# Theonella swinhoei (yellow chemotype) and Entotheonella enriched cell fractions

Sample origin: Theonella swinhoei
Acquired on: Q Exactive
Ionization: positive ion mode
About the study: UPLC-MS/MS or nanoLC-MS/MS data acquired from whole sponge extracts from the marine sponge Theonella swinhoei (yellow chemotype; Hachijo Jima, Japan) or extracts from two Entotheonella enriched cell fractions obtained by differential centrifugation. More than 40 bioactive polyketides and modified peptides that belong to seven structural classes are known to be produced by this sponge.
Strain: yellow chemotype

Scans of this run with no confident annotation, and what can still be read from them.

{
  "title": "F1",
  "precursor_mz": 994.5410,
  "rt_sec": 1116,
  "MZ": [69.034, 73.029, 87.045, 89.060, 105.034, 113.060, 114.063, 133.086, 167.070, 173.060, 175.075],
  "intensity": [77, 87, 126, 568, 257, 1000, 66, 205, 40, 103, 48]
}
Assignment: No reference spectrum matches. No confident formula. Small ions: 89.060 C4H9O2+, 87.045 C4H7O2+, 73.029 C3H5O2+. Commonly read as 89.060 (polyethylene glycol unit), though other structures fit.

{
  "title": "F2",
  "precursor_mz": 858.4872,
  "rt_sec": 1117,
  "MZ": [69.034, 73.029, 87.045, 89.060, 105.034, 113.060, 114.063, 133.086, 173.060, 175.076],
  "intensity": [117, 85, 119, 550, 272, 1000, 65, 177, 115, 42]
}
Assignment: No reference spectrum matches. No confident formula. Small ions: 89.060 C4H9O2+, 87.045 C4H7O2+, 73.029 C3H5O2+. Commonly read as 89.060 (polyethylene glycol unit), though other structures fit.

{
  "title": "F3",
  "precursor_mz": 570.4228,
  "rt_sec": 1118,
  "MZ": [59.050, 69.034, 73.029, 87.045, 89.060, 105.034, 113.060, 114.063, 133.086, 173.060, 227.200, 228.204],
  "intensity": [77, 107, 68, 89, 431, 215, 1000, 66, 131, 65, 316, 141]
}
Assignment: Ion C28H60NO10+, likely [M+NH4]+ of C28H56O10; structure open. (p = 0.79).
Peak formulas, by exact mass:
- m/z 59.050 C3H7O+
- m/z 69.034 C4H5O+
- m/z 73.029 C3H5O2+
- m/z 87.045 C4H7O2+
- m/z 89.060 C4H9O2+
- m/z 105.034 C7H5O+
- m/z 113.060 C6H9O2+
- m/z 227.200 C14H27O2+
Ranked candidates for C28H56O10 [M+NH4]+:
- CCCCCCCCCCCC(=O)OCCOCCOCCOCCOCCOCCOCCOCCO, p=0.34
- none of these, p=0.66

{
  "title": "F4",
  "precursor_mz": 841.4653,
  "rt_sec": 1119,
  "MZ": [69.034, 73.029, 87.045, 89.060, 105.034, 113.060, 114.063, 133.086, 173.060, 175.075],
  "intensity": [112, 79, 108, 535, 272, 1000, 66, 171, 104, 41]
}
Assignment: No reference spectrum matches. No confident formula. Small ions: 89.060 C4H9O2+, 87.045 C4H7O2+, 73.029 C3H5O2+. Commonly read as 89.060 (polyethylene glycol unit), though other structures fit.

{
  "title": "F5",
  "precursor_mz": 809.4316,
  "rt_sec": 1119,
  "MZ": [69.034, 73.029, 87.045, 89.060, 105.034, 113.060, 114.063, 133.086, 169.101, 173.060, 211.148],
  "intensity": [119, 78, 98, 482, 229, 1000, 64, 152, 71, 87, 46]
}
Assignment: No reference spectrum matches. No confident formula. Small ions: 89.060 C4H9O2+, 87.045 C4H7O2+, 73.029 C3H5O2+. Commonly read as 89.060 (polyethylene glycol unit), though other structures fit.

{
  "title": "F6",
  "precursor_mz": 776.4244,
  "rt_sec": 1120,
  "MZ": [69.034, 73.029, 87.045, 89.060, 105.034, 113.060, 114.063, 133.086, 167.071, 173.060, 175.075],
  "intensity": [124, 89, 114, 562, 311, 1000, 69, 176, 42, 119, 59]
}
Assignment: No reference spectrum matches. No confident formula. Small ions: 89.060 C4H9O2+, 87.045 C4H7O2+, 73.029 C3H5O2+. Commonly read as 89.060 (polyethylene glycol unit), though other structures fit.

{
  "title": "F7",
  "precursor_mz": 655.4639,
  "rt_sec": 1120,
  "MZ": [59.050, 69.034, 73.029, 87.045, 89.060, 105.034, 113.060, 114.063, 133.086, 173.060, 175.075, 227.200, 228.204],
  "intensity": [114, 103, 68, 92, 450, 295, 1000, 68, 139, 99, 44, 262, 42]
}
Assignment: Ion formula probably C33H67O12+. Another ion of the same compound would help confirm this. (p = 0.68).
Peak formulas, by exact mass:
- m/z 59.050 C3H7O+
- m/z 69.034 C4H5O+
- m/z 73.029 C3H5O2+
- m/z 87.045 C4H7O2+
- m/z 89.060 C4H9O2+
- m/z 105.034 C7H5O+
- m/z 113.060 C6H9O2+
- m/z 175.075 C11H11O2+
- m/z 227.200 C14H27O2+

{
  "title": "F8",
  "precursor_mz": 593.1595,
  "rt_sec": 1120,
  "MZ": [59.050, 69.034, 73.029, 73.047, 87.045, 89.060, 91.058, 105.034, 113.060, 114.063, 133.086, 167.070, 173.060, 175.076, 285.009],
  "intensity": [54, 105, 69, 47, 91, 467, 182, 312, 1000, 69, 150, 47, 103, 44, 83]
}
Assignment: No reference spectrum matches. No confident formula. Small ions: 89.060 C4H9O2+, 87.045 C4H7O2+, 73.029 C3H5O2+, 59.050 C3H7O+. Commonly read as 89.060 (polyethylene glycol unit), though other structures fit.

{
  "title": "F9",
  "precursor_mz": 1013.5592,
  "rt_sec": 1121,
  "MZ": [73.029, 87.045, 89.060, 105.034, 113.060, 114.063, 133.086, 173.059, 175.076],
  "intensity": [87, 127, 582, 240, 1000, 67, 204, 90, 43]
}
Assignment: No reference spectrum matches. No confident formula. Small ions: 89.060 C4H9O2+, 87.045 C4H7O2+, 73.029 C3H5O2+. Commonly read as 89.060 (polyethylene glycol unit), though other structures fit.

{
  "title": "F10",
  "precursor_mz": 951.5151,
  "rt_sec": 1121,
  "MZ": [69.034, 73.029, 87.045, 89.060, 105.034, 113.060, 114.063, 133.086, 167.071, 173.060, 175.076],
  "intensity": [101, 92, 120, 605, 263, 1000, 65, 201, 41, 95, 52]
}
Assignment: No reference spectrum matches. No confident formula. Small ions: 89.060 C4H9O2+, 87.045 C4H7O2+, 73.029 C3H5O2+. Commonly read as 89.060 (polyethylene glycol unit), though other structures fit.

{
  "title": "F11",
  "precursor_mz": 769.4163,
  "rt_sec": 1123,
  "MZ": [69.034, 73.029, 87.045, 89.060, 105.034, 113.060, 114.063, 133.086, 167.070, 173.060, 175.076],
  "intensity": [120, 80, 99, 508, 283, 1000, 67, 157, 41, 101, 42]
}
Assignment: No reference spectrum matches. No confident formula. Small ions: 89.060 C4H9O2+, 87.045 C4H7O2+, 73.029 C3H5O2+. Commonly read as 89.060 (polyethylene glycol unit), though other structures fit.

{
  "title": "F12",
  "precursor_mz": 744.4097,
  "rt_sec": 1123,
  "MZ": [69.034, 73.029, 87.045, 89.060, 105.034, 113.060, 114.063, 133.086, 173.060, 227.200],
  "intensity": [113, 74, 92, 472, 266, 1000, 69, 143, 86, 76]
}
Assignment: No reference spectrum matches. Tentative formulas, best first: C44H58NO9+, score 0.08. Small ions: 89.060 C4H9O2+, 87.045 C4H7O2+, 73.029 C3H5O2+. Commonly read as 89.060 (polyethylene glycol unit), though other structures fit.

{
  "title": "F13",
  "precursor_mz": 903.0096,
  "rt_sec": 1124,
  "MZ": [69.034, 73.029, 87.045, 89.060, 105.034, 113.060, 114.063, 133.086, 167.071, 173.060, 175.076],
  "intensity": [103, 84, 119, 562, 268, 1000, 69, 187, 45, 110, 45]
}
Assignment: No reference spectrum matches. No confident formula. Small ions: 89.060 C4H9O2+, 87.045 C4H7O2+, 73.029 C3H5O2+. Commonly read as 89.060 (polyethylene glycol unit), though other structures fit.

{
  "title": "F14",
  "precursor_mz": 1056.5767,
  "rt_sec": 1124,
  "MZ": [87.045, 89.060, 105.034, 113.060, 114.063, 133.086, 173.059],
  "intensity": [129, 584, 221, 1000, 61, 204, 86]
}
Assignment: Ion formula probably C53H86NO20+. (p = 0.57).
Peak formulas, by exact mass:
- m/z 87.045 C4H7O2+
- m/z 89.060 C4H9O2+
- m/z 105.034 C7H5O+
- m/z 113.060 C6H9O2+

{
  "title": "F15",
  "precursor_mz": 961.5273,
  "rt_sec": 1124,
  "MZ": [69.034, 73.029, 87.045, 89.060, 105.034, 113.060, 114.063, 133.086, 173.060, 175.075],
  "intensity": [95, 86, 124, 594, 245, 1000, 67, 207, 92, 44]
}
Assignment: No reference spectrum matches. No confident formula. Small ions: 89.060 C4H9O2+, 87.045 C4H7O2+, 73.029 C3H5O2+. Commonly read as 89.060 (polyethylene glycol unit), though other structures fit.
